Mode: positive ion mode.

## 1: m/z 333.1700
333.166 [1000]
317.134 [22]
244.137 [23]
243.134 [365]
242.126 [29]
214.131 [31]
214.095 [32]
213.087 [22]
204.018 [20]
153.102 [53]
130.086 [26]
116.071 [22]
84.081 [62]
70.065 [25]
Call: By mass alone: 153.102 C8H13N2O+, 130.086 C6H12NO2+, 116.071 C5H10NO2+, 84.081 C5H10N+, 70.065 C4H8N+. Commonly read as 84.081 (lysine or pipecolate immonium), though other structures fit. No formula scored well. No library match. Retention 18 s.

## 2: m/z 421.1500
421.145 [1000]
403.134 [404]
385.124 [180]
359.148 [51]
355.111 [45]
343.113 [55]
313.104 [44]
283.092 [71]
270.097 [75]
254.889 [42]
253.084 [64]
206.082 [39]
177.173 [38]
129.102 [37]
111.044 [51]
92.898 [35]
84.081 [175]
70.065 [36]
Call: By mass alone: 129.102 C6H13N2O+, 111.044 C6H7O2+, 84.081 C5H10N+, 70.065 C4H8N+. Commonly read as 84.081 (lysine or pipecolate immonium), though other structures fit. No formula scored well. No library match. Retention 19 s.

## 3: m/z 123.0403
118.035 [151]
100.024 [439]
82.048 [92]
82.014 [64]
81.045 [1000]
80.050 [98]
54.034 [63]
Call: Probably not a sample metabolite as such: magnesium adduct ion, MgC4H7N2O+. Estimated probability 0.65. Retention 14 s.

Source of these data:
Species: Mus musculus
Acquired on: Q Exactive
Material: feces
Time: day 62
Social defeat: SD
Latitude and longitude as deposited: 40.10 N, 107.25 W
Setting: normal light:dark cycle
Method: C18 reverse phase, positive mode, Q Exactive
Strain: C57BL/6N
Treatment: vehicle (borate-buffered saline)
Project: ONR Primary - Stool
Tags: GNPS, stool, sleep, metabolomics
